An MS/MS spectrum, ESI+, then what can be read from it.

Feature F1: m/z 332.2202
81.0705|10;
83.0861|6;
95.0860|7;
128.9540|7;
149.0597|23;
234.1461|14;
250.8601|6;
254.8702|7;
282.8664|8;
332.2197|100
Ion formula probably C18H31NNaO3+. This scan alone may not settle the call. Eluted at 4.5 min.
Fragment ions: 332.2197 = C18H31NNaO3+ precursor; 234.1461 = C12H21NNaO2+ (C6H10O lost); 149.0597 = C9H9O2+; 95.0860 = C7H11+; 83.0861 = C6H11+; 81.0705 = C6H9+

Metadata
MS platform: Q Exactive
Study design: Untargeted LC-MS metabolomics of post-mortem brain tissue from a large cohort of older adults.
Run type: blank
Project: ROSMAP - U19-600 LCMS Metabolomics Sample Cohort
Tags: brain
